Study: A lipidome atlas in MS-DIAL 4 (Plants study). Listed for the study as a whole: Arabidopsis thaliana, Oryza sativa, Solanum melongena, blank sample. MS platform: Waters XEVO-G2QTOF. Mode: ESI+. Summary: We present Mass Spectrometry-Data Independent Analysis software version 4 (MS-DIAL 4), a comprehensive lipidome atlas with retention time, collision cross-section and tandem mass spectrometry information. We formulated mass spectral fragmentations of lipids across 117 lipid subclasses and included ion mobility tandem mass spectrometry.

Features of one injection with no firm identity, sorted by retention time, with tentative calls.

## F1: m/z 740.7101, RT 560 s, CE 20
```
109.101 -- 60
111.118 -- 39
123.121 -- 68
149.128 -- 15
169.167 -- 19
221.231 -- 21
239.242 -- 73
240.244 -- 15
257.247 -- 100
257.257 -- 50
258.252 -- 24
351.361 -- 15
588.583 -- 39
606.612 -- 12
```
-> Ion formula probably C46H94NO5+. Some main peaks are unassigned, so the spectrum may be mixed.

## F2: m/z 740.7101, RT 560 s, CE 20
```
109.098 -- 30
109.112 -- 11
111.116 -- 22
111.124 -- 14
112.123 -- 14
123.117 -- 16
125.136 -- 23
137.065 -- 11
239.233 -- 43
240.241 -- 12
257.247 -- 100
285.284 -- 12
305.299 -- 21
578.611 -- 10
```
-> Ion formula probably C46H94NO5+. Some main peaks are unassigned, so the spectrum may be mixed.

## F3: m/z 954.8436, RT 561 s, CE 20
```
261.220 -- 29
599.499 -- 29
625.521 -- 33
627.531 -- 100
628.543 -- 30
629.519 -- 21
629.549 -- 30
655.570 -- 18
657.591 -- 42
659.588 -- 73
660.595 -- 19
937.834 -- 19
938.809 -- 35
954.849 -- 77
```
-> The ion is C61H112NO6+. Likely class: Glycerolipids.
Annotated peaks: m/z 954.849 C61H112NO6+ (precursor) | m/z 660.595 C42H78NO4+ | m/z 659.588 C42H77NO4+• | m/z 655.570 C43H75O4+ | m/z 629.549 C41H73O4+ | m/z 629.519 C40H69O5+ | m/z 628.543 C41H72O4+• | m/z 625.521 C41H69O4+

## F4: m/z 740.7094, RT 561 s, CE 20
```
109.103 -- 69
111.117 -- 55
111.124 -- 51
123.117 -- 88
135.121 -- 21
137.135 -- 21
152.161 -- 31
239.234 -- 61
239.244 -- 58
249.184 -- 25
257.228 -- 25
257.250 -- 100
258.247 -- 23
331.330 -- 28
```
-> Ion formula probably C46H94NO5+. This scan alone may not settle the call. Some main peaks are unassigned, so the spectrum may be mixed.

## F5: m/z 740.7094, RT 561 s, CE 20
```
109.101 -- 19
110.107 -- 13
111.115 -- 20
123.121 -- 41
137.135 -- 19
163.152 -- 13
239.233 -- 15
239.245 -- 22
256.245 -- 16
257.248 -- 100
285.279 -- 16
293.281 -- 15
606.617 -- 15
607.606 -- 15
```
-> Ion formula probably C46H94NO5+. This scan alone may not settle the call.

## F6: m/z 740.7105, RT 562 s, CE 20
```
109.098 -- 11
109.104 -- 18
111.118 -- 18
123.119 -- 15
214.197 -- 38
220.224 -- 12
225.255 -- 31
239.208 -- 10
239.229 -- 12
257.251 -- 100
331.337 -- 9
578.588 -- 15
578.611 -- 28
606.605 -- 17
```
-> Ion formula probably C46H94NO5+. This scan alone may not settle the call. Some main peaks are unassigned, so the spectrum may be mixed.

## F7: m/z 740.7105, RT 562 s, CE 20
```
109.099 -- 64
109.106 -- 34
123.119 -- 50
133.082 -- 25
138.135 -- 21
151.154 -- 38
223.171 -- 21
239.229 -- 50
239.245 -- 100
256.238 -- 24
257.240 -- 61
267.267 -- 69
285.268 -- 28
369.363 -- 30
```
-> Ion formula probably C46H94NO5+. This scan alone may not settle the call. Some main peaks are unassigned, so the spectrum may be mixed.

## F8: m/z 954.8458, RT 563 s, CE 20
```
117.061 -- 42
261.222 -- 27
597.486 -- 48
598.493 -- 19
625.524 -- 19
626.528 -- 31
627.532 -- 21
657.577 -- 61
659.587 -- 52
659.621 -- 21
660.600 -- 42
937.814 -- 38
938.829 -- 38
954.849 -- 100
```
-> The ion is C61H112NO6+. Likely class: Glycerolipids.
Annotated peaks: m/z 954.849 C61H112NO6+ (precursor) | m/z 938.829 C61H110O6+• | m/z 659.621 C40H83O6+ | m/z 659.587 C42H77NO4+• | m/z 626.528 C41H70O4+• | m/z 625.524 C41H69O4+ | m/z 598.493 C39H66O4+• | m/z 597.486 C39H65O4+ | m/z 261.222 C18H29O+

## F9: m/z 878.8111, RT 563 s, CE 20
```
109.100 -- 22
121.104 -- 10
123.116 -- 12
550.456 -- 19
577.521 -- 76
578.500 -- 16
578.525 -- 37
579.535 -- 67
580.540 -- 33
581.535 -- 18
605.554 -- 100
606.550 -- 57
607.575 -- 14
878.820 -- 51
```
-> The ion is C55H108NO6+. Likely class: Glycerolipids. This scan alone may not settle the call.
Annotated peaks: m/z 878.820 C55H108NO6+ (precursor) | m/z 606.550 C38H72NO4+ | m/z 605.554 C39H73O4+ | m/z 579.535 C37H71O4+ | m/z 577.521 C37H69O4+

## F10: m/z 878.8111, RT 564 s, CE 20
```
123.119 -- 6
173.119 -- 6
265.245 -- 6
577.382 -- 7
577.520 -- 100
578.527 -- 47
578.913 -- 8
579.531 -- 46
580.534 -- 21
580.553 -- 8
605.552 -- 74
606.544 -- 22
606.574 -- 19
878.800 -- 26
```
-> The ion is C55H108NO6+. Likely class: Glycerolipids. This scan alone may not settle the call.
Annotated peaks: m/z 606.544 C38H72NO4+ | m/z 605.552 C39H73O4+ | m/z 577.520 C37H69O4+

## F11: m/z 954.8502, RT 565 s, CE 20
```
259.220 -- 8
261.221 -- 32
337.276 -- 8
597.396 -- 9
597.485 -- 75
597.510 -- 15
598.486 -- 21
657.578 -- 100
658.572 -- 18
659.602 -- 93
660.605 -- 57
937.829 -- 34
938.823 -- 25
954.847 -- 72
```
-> The ion is C61H112NO6+. Likely class: Glycerolipids.
Annotated peaks: m/z 954.847 C61H112NO6+ (precursor) | m/z 938.823 C60H108NO6+ (loss of CH4) | m/z 937.829 C61H109O6+ (loss of NH3) | m/z 660.605 C43H80O4+• | m/z 659.602 C43H79O4+ | m/z 597.510 C36H69O6+ | m/z 337.276 C21H37O3+ | m/z 261.221 C18H29O+

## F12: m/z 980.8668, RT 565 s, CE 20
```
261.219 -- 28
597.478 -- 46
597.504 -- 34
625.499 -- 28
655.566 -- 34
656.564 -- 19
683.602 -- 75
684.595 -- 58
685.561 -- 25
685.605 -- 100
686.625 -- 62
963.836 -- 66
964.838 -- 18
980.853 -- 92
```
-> Ion formula probably C63H114NO6+. Likely class: Glycerolipids.
Annotated peaks: m/z 963.836 C63H111O6+ (loss of NH3) | m/z 686.625 C45H82O4+• | m/z 685.605 C44H79NO4+• | m/z 684.595 C44H78NO4+ | m/z 683.602 C45H79O4+ | m/z 656.564 C42H74NO4+ | m/z 655.566 C43H75O4+ | m/z 597.478 C38H63NO4+•

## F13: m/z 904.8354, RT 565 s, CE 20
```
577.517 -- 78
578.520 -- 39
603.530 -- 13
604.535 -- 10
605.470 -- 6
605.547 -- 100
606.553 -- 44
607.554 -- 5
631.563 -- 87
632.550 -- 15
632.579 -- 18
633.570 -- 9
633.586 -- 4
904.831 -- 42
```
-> The ion is C57H110NO6+. This scan alone may not settle the call.

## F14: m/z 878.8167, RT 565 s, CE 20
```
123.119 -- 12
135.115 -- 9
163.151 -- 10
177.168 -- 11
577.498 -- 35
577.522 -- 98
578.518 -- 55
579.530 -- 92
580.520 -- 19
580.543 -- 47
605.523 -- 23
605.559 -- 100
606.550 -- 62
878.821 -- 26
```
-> The ion is C55H108NO6+. This scan alone may not settle the call.

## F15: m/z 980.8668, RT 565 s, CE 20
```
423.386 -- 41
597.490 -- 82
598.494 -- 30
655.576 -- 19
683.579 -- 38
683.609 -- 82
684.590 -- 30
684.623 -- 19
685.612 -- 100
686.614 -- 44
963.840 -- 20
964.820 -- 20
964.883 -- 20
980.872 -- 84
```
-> Ion formula probably C63H114NO6+. Likely class: Glycerolipids.
Annotated peaks: m/z 980.872 C63H114NO6+ (precursor) | m/z 963.840 C63H111O6+ (loss of NH3) | m/z 685.612 C45H81O4+ | m/z 597.490 C39H65O4+ | m/z 423.386 C27H51O3+

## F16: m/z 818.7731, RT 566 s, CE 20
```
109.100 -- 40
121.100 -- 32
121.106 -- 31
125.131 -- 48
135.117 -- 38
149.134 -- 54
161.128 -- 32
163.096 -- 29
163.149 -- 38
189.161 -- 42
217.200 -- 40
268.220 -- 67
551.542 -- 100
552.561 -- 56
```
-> Small ions: 163.149 C12H19+, 149.134 C11H17+.

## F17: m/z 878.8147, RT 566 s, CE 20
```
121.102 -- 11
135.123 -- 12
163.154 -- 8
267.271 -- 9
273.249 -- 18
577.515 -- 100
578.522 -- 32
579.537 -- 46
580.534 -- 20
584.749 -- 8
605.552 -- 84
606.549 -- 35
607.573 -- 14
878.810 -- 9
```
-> The ion is C55H108NO6+. Likely class: Glycerolipids.
Annotated peaks: m/z 878.810 C55H108NO6+ (precursor) | m/z 606.549 C38H72NO4+ | m/z 605.552 C39H73O4+ | m/z 580.534 C36H70NO4+ | m/z 579.537 C37H71O4+ | m/z 267.271 C18H35O+

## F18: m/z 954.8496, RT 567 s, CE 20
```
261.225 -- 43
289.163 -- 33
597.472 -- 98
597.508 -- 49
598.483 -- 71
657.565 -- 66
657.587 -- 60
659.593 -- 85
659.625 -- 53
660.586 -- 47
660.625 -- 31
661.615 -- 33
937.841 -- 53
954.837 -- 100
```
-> The ion is C61H112NO6+. This scan alone may not settle the call.

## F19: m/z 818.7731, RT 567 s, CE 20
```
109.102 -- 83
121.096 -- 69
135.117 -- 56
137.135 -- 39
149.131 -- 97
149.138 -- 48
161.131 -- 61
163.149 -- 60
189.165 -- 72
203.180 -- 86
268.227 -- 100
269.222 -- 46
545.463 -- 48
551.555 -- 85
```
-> Small ions: 163.149 C12H19+, 109.102 C8H13+.

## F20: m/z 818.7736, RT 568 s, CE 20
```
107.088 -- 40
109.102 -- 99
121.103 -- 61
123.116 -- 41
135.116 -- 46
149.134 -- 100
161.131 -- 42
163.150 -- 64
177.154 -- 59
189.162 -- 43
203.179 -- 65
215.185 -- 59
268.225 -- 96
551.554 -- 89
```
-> Small ions: 149.134 C11H17+, 109.102 C8H13+.

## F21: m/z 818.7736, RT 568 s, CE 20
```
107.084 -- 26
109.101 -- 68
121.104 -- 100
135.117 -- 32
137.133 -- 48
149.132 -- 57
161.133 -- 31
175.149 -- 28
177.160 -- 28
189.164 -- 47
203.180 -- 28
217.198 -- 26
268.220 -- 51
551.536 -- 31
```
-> Small ions: 161.133 C12H17+, 149.132 C11H17+, 137.133 C10H17+, 109.101 C8H13+.

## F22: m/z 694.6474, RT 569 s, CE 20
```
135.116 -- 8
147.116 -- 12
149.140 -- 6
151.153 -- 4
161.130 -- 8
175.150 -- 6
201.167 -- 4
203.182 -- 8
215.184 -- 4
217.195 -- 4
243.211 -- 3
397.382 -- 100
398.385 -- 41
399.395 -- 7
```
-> C47H84NO2+; most likely C47H80O2 as [M+NH4]+. No structure assigned. Likely class: Steroids and steroid derivatives. This scan alone may not settle the call.
Annotated peaks: m/z 397.382 C29H49+ | m/z 175.150 C13H19+ | m/z 147.116 C11H15+
Chance of each structure for C47H80O2 [M+NH4]+: SE 29:1/18:2, CCCCCC=CCC=CCCCCCCCC(=O)OC1CCC2(C)C(=CCC3C2CCC2(C)C(C(C)CCC(CC)C(C)C)CCC32)C1, p=25% | CCCCCCC=CC=CCCCCCCCC(=O)OC1CCC2(C)C(=CCC3C2CCC2(C)C(C(C)CCC(CC)C(C)C)CCC32)C1, p=16% | CC=C(CCC(C)C1CCC2C3CC=C4CC(OC(=O)CCCCCCCC=CCCCCCCCC)CCC4(C)C3CCC12C)C(C)C, p=7% | CCCCCCCCCC=CCCCCCCCC(=O)OC1CCC2(C)C(=CCC3C2CCC2(C)C(C(C)C=CC(C)C(C)C)CCC32)C1, p=5% | other, p=47%

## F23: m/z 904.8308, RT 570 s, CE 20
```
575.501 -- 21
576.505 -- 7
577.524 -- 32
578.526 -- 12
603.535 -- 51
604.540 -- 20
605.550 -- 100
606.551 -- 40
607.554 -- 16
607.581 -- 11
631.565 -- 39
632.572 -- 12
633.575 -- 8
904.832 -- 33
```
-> The ion is C57H110NO6+. Likely class: Glycerolipids. This scan alone may not settle the call.
Annotated peaks: m/z 904.832 C57H110NO6+ (precursor) | m/z 632.572 C41H76O4+• | m/z 631.565 C41H75O4+ | m/z 605.550 C39H73O4+ | m/z 603.535 C39H71O4+ | m/z 577.524 C37H69O4+

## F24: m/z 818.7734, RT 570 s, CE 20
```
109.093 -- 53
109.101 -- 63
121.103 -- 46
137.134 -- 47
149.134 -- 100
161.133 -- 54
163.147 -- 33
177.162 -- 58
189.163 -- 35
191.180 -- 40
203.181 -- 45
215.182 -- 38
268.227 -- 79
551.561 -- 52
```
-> Small ions: 161.133 C12H17+, 149.134 C11H17+, 137.134 C10H17+, 109.101 C8H13+.

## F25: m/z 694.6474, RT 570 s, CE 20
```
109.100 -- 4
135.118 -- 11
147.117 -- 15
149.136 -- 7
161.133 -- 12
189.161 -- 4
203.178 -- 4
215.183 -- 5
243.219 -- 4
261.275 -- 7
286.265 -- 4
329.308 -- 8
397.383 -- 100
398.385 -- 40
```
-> [M+NH4]+ of C47H80O2; a weak lead is SE 29:1/18:2, CCCCCC=CCC=CCCCCCCCC(=O)OC1CCC2(C)C(=CCC3C2CCC2(C)C(C(C)CCC(CC)C(C)C)CCC32)C1 or something close to it. Likely class: Steroids and steroid derivatives. This scan alone may not settle the call.
Annotated peaks: m/z 397.383 C29H49+ | m/z 161.133 C12H17+ | m/z 147.117 C11H15+
Chance of each structure for C47H80O2 [M+NH4]+: SE 29:1/18:2, CCCCCC=CCC=CCCCCCCCC(=O)OC1CCC2(C)C(=CCC3C2CCC2(C)C(C(C)CCC(CC)C(C)C)CCC32)C1, p=23% | CCCCCCC=CC=CCCCCCCCC(=O)OC1CCC2(C)C(=CCC3C2CCC2(C)C(C(C)CCC(CC)C(C)C)CCC32)C1, p=11% | CC=C(CCC(C)C1CCC2C3CC=C4CC(OC(=O)CCCCCCCC=CCCCCCCCC)CCC4(C)C3CCC12C)C(C)C, p=10% | CCCCCCCCCC=CCCCCCCCC(=O)OC1CCC2(C)C(=CCC3C2CCC2(C)C(C(C)C=CC(C)C(C)C)CCC32)C1, p=6% | other, p=50%

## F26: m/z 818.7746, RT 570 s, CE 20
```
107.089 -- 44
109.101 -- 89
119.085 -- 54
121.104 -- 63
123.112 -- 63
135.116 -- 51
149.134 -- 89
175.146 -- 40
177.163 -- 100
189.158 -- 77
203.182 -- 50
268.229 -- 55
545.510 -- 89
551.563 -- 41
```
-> Small ions: 149.134 C11H17+, 109.101 C8H13+.

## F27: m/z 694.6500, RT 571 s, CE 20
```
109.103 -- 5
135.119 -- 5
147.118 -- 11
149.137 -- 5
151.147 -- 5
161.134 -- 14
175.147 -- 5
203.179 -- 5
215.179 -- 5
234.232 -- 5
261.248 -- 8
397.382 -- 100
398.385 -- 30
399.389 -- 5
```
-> [M+NH4]+ of C47H80O2; a weak lead is SE 29:1/18:2, CCCCCC=CCC=CCCCCCCCC(=O)OC1CCC2(C)C(=CCC3C2CCC2(C)C(C(C)CCC(CC)C(C)C)CCC32)C1 or something close to it. Likely class: Steroids and steroid derivatives.
Annotated peaks: m/z 397.382 C29H49+ | m/z 215.179 C16H23+ | m/z 203.179 C15H23+ | m/z 161.134 C12H17+ | m/z 147.118 C11H15+ | m/z 109.103 C8H13+
Chance of each structure for C47H80O2 [M+NH4]+: SE 29:1/18:2, CCCCCC=CCC=CCCCCCCCC(=O)OC1CCC2(C)C(=CCC3C2CCC2(C)C(C(C)CCC(CC)C(C)C)CCC32)C1, p=50% | other, p=50%

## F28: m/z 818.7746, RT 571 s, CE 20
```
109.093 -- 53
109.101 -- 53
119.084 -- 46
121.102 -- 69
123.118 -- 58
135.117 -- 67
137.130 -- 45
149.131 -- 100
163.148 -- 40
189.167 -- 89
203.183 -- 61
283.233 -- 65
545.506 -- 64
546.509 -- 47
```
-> Small ions: 163.148 C12H19+, 109.101 C8H13+.

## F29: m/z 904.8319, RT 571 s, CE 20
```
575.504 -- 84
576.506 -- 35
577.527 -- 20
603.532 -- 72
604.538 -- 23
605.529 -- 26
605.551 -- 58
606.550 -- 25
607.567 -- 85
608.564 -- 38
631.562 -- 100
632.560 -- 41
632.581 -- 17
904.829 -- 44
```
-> The ion is C57H110NO6+. Likely class: Glycerolipids.
Annotated peaks: m/z 904.829 C57H110NO6+ (precursor) | m/z 632.581 C37H78NO6+ | m/z 632.560 C40H74NO4+ | m/z 608.564 C38H74NO4+ | m/z 607.567 C39H75O4+ | m/z 606.550 C38H72NO4+ | m/z 605.551 C39H73O4+ | m/z 575.504 C37H67O4+
